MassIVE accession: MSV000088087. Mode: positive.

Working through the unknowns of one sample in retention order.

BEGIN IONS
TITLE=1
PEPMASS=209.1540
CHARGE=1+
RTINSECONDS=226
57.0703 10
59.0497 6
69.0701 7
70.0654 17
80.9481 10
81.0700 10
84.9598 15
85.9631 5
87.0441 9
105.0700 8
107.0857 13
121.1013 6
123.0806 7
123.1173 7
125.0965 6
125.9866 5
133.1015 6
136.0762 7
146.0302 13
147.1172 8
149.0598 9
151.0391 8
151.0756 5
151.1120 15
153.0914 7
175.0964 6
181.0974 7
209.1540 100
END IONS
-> Mass differences fit C4H8 to 153.0914. By mass alone: 153.0914 C9H13O2+, 151.1120 C10H15O+, 151.0756 C9H11O2+, 147.1172 C11H15+, 136.0762 C8H10NO+, 133.1015 C10H13+, 125.0965 C8H13O+, 123.1173 C9H15+, 123.0806 C8H11O+, 121.1013 C9H13+, 107.0857 C8H11+, 105.0700 C8H9+, 87.0441 C4H7O2+, 81.0700 C6H9+, 69.0701 C5H9+, 59.0497 C3H7O+, 57.0703 C4H9+. Often a marker: 136.0762 (tyrosine immonium); isomers are possible.

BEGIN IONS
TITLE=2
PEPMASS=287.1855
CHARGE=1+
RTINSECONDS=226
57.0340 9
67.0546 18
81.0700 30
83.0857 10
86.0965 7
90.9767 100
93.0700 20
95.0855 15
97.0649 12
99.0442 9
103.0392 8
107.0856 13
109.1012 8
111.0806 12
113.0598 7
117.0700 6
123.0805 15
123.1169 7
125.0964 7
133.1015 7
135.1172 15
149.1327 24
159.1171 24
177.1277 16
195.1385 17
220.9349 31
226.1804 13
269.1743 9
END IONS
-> Tentative composition C15H27O5+.
Peak formulas, by exact mass: 269.1743 = C15H25O4+; 195.1385 = C12H19O2+; 177.1277 = C12H17O+; 159.1171 = C12H15+; 149.1327 = C11H17+; 135.1172 = C10H15+; 133.1015 = C10H13+; 125.0964 = C8H13O+; 123.1169 = C9H15+; 123.0805 = C8H11O+; 117.0700 = C9H9+; 113.0598 = C6H9O2+; 111.0806 = C7H11O+; 109.1012 = C8H13+; 107.0856 = C8H11+; 103.0392 = C4H7O3+; 99.0442 = C5H7O2+; 97.0649 = C6H9O+; 95.0855 = C7H11+; 93.0700 = C7H9+; 83.0857 = C6H11+; 81.0700 = C6H9+; 67.0546 = C5H7+; 57.0340 = C3H5O+

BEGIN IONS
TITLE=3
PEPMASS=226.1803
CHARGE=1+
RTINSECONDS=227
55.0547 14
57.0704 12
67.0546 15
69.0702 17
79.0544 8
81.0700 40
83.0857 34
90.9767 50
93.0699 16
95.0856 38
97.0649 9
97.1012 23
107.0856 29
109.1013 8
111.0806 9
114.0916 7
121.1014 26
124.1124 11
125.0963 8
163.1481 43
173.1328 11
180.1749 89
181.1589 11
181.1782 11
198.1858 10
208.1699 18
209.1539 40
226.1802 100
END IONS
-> Tentative composition C13H24NO2+.
Peak formulas, by exact mass: 226.1802 = precursor; 209.1539 = C13H21O2+; 208.1699 = C13H22NO+; 198.1858 = C12H24NO+; 181.1589 = C12H21O+; 180.1749 = C12H22N+; 173.1328 = C13H17+; 163.1481 = C12H19+; 125.0963 = C8H13O+; 124.1124 = C8H14N+; 121.1014 = C9H13+; 114.0916 = C6H12NO+; 111.0806 = C7H11O+; 109.1013 = C8H13+; 107.0856 = C8H11+; 97.1012 = C7H13+; 97.0649 = C6H9O+; 95.0856 = C7H11+; 93.0699 = C7H9+; 83.0857 = C6H11+; 81.0700 = C6H9+; 79.0544 = C6H7+; 69.0702 = C5H9+; 67.0546 = C5H7+; 57.0704 = C4H9+; 55.0547 = C4H7+

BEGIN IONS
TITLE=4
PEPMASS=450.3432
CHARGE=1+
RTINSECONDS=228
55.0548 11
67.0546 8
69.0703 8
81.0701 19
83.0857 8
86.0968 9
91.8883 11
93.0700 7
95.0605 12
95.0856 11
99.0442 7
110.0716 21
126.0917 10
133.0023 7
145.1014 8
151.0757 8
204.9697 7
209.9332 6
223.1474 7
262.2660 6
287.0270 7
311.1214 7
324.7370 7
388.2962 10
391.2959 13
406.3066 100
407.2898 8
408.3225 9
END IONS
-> By mass alone: 151.0757 C9H11O2+, 145.1014 C11H13+, 126.0917 C7H12NO+, 110.0716 C5H8N3+, 99.0442 C5H7O2+, 95.0856 C7H11+, 95.0605 C5H7N2+, 93.0700 C7H9+, 86.0968 C5H12N+, 83.0857 C6H11+, 81.0701 C6H9+, 69.0703 C5H9+, 67.0546 C5H7+, 55.0548 C4H7+. Often a marker: 110.0716 (histidine immonium); isomers are possible.

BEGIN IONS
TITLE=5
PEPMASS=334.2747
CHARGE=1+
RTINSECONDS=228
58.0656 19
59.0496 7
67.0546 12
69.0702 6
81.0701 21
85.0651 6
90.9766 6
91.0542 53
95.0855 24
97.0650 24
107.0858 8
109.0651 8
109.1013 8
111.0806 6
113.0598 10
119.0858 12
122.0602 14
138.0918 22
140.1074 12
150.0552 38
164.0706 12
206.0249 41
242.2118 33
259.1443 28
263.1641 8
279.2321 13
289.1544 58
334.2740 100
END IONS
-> C21H36NO2+; most likely C21H36NO2 as [M]+. No structure assigned. A better scan would help confirm this.
Peak formulas, by exact mass: 334.2740 = precursor; 279.2321 = C18H31O2+; 242.2118 = C14H28NO2+; 164.0706 = C9H10NO2+; 150.0552 = C8H8NO2+; 140.1074 = C8H14NO+; 138.0918 = C8H12NO+; 122.0602 = C7H8NO+; 119.0858 = C9H11+; 113.0598 = C6H9O2+; 111.0806 = C7H11O+; 109.1013 = C8H13+; 109.0651 = C7H9O+; 107.0858 = C8H11+; 97.0650 = C6H9O+; 95.0855 = C7H11+; 91.0542 = C7H7+; 85.0651 = C5H9O+; 81.0701 = C6H9+; 69.0702 = C5H9+; 67.0546 = C5H7+; 59.0496 = C3H7O+; 58.0656 = C3H8N+
Candidates for C21H36NO2 [M]+, with the chance of each: C[N+](C)(CCCCCCCCCCCC(=O)O)Cc1ccccc1 (in silico): 0.18; none of these: 0.82

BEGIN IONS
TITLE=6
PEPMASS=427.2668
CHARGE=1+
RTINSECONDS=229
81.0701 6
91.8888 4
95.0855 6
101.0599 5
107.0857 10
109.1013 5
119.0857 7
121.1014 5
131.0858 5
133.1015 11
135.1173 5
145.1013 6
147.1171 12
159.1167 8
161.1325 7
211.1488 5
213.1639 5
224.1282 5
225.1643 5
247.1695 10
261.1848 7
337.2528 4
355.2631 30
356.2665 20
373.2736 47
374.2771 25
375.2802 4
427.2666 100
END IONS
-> Ion formula C21H40NaO7+; adduct and structure open. Another ion of the same compound would help confirm this.

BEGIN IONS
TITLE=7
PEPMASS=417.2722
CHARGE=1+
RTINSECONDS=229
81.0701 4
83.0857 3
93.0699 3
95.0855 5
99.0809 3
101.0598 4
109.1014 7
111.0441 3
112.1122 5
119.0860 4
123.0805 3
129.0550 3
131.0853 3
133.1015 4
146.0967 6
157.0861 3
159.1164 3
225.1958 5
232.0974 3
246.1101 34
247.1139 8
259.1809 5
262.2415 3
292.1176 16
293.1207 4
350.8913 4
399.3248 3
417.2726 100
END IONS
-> Tentative composition C22H38N2NaO4+. A better scan would help confirm this.
Peak formulas, by exact mass: 417.2726 = precursor; 259.1809 = C16H23N2O+; 246.1101 = C12H17NNaO3+; 225.1958 = C13H25N2O+; 159.1164 = C12H15+; 157.0861 = C8H13O3+; 146.0967 = C10H12N+; 133.1015 = C10H13+; 131.0853 = C10H11+; 129.0550 = C6H9O3+; 123.0805 = C8H11O+; 119.0860 = C9H11+; 112.1122 = C7H14N+; 111.0441 = C6H7O2+; 109.1014 = C8H13+; 101.0598 = C5H9O2+; 99.0809 = C6H11O+; 95.0855 = C7H11+; 93.0699 = C7H9+; 83.0857 = C6H11+; 81.0701 = C6H9+

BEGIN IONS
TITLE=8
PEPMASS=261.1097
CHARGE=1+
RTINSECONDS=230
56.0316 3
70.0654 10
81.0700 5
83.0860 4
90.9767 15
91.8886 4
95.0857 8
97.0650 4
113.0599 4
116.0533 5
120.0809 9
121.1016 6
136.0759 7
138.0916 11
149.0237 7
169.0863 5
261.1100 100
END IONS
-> By mass alone: 169.0863 C9H13O3+, 138.0916 C8H12NO+, 136.0759 C8H10NO+, 121.1016 C9H13+, 120.0809 C8H10N+, 113.0599 C6H9O2+, 97.0650 C6H9O+, 95.0857 C7H11+, 83.0860 C6H11+, 81.0700 C6H9+, 70.0654 C4H8N+. Often a marker: 136.0759 (tyrosine immonium), 120.0809 (phenylalanine immonium), 70.0654 (proline immonium); isomers are possible.

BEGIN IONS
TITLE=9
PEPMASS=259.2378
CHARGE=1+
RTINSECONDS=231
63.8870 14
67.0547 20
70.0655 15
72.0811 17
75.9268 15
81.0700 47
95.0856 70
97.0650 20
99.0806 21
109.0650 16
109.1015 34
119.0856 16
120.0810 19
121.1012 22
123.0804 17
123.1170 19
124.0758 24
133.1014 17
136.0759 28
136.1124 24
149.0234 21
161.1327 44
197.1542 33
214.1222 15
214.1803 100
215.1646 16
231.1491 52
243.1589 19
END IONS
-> Mass differences fit C2H7N to 214.1803. By mass alone: 123.1170 C9H15+, 99.0806 C6H11O+, 95.0856 C7H11+, 81.0700 C6H9+, 72.0811 C4H10N+, 70.0655 C4H8N+.

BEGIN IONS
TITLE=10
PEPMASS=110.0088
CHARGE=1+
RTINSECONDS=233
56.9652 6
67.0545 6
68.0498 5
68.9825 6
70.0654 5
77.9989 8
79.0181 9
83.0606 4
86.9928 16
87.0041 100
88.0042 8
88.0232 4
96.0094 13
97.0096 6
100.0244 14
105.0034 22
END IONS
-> Reads as magnesium adduct ion (MgC3H4NO2+).

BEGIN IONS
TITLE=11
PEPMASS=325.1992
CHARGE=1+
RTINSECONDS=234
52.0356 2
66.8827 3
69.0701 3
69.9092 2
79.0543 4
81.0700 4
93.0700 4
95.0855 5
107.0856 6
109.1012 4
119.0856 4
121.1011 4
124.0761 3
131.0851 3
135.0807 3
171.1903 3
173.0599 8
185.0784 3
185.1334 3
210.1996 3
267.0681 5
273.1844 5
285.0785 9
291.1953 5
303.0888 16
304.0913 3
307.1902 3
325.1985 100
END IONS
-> Tentative composition C16H30NaO5+. Another ion of the same compound would help confirm this.

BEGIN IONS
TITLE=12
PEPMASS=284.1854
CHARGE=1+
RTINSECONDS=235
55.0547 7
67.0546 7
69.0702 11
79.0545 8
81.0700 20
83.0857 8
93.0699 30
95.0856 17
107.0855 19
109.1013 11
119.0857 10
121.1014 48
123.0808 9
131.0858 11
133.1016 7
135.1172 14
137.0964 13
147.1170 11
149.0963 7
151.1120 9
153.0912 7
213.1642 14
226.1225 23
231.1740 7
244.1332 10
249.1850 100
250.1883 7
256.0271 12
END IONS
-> C15H26NO4+; most likely C15H22O4 as [M+NH4]+. No structure assigned.
Peak formulas, by exact mass: 153.0912 = C9H13O2+; 151.1120 = C10H15O+; 149.0963 = C10H13O+; 147.1170 = C11H15+; 137.0964 = C9H13O+; 135.1172 = C10H15+; 133.1016 = C10H13+; 131.0858 = C10H11+; 123.0808 = C8H11O+; 121.1014 = C9H13+; 119.0857 = C9H11+; 109.1013 = C8H13+; 107.0855 = C8H11+; 95.0856 = C7H11+; 93.0699 = C7H9+; 83.0857 = C6H11+; 81.0700 = C6H9+; 79.0545 = C6H7+; 69.0702 = C5H9+; 67.0546 = C5H7+; 55.0547 = C4H7+

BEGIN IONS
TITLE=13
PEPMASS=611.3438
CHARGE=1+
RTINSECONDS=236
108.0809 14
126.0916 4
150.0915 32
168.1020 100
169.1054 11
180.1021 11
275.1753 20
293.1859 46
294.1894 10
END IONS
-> Tentative composition C33H47N4O7+. Likely class: Tetrapyrroles and derivatives.
Peak formulas, by exact mass: 293.1859 = C16H25N2O3+; 275.1753 = C16H23N2O2+; 180.1021 = C10H14NO2+; 168.1020 = C9H14NO2+; 150.0915 = C9H12NO+; 126.0916 = C7H12NO+; 108.0809 = C7H10N+

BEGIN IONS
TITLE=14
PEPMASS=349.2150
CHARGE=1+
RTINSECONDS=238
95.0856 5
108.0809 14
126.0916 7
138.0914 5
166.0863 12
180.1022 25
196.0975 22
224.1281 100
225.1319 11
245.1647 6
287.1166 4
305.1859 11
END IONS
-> By mass alone: 138.0914 C8H12NO+, 126.0916 C7H12NO+, 108.0809 C7H10N+, 95.0856 C7H11+.

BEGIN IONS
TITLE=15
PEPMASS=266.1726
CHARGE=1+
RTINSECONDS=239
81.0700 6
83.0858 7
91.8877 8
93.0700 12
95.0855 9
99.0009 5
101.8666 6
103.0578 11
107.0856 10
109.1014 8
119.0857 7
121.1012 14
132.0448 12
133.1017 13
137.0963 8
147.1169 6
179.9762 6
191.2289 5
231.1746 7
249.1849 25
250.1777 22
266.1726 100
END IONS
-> Ion formula C13H25NNaO3+; adduct and structure open. Another ion of the same compound would help confirm this.

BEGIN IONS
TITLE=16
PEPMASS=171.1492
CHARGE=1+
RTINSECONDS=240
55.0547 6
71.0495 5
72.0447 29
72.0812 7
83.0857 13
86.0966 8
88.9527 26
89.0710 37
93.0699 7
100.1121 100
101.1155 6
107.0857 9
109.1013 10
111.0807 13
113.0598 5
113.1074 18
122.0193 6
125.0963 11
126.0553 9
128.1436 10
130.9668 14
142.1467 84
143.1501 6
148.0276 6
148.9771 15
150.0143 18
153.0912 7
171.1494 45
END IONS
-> C9H19N2O+; most likely C9H18N2O as [M+H]+. No structure assigned.
Peak formulas, by exact mass: 171.1494 = precursor; 128.1436 = C8H18N+; 125.0963 = C8H13O+; 113.1074 = C6H13N2+; 111.0807 = C7H11O+; 109.1013 = C8H13+; 107.0857 = C8H11+; 100.1121 = C6H14N+; 93.0699 = C7H9+; 89.0710 = C3H9N2O+; 86.0966 = C5H12N+; 83.0857 = C6H11+; 72.0812 = C4H10N+; 72.0447 = C3H6NO+; 71.0495 = C4H7O+; 55.0547 = C4H7+

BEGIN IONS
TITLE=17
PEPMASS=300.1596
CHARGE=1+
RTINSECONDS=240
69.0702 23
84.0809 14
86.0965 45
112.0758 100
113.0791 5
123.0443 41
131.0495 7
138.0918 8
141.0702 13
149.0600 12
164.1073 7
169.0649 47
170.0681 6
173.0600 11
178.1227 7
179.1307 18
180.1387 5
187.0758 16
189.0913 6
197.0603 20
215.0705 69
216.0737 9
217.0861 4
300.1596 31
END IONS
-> [M+H]+ of C18H21NO3; best candidate, uncertain: O=C(C=CC=CC=Cc1ccc(O)c(O)c1)N1CCCCC1.
Peak formulas, by exact mass: 300.1596 = precursor; 217.0861 = C13H13O3+; 215.0705 = C13H11O3+; 197.0603 = C13H9O2+; 189.0913 = C12H13O2+; 187.0758 = C12H11O2+; 180.1387 = C11H18NO+; 179.1307 = C11H17NO+•; 178.1227 = C11H16NO+; 173.0600 = C11H9O2+; 169.0649 = C12H9O+; 164.1073 = C10H14NO+; 149.0600 = C9H9O2+; 141.0702 = C11H9+; 138.0918 = C8H12NO+; 131.0495 = C9H7O+; 123.0443 = C7H7O2+; 112.0758 = C6H10NO+; 86.0965 = C5H12N+; 84.0809 = C5H10N+; 69.0702 = C5H9+
Candidates for C18H21NO3 [M+H]+, with the chance of each: O=C(C=CC=CC=Cc1ccc(O)c(O)c1)N1CCCCC1: 0.55; none of these: 0.45

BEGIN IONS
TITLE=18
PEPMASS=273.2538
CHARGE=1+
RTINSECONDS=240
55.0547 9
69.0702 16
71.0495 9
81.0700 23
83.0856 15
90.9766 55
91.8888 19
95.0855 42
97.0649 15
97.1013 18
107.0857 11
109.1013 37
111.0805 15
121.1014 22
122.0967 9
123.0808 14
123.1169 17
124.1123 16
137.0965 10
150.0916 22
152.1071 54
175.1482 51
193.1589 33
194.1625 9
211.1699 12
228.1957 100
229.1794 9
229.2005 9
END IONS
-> Mass differences fit C2H7N to 228.1957. By mass alone: 123.1169 C9H15+, 109.1013 C8H13+, 97.1013 C7H13+, 95.0855 C7H11+, 83.0856 C6H11+, 81.0700 C6H9+, 71.0495 C4H7O+, 69.0702 C5H9+, 55.0547 C4H7+.

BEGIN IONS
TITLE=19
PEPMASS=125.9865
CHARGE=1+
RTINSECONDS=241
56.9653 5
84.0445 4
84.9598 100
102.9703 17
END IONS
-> Reads as calcium adduct ion (CaC3H4NO2+).
